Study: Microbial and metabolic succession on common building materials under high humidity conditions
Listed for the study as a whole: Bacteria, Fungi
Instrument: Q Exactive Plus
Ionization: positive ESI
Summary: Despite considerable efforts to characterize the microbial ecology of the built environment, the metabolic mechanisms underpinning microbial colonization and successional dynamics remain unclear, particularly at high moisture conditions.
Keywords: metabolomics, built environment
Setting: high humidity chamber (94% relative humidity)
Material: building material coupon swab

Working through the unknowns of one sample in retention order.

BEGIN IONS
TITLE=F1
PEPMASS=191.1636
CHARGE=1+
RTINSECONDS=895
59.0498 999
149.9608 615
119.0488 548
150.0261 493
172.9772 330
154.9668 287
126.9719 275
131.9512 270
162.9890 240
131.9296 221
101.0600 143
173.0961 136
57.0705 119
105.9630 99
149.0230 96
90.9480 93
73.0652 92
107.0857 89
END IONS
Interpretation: Ion formula probably C10H23O3+. A better scan would help confirm this. Some main peaks are unassigned, so the spectrum may be mixed.

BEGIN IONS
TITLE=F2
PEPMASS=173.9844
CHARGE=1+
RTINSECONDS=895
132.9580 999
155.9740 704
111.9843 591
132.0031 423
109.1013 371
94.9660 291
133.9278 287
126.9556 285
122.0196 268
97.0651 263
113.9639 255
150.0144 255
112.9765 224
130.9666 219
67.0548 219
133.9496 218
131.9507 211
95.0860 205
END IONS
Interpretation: Losses from the precursor: H2O to 155.9740, C2H4O2 to 113.9639. Tentative formulas, best first: C5H4NO4S+ 0.68. If C5H4NO4S+: fragment formulas: 132.9580 C3HO4S+, 113.9639 C3NO2S+, 111.9843 C4H2NOS+. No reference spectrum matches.

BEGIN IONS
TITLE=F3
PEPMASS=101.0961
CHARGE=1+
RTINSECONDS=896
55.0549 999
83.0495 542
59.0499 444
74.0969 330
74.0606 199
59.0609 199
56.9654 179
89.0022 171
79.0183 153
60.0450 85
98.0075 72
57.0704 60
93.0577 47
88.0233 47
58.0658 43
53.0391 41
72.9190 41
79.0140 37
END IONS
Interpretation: C6H13O+; most likely C6H12O as [M+H]+. No structure assigned.
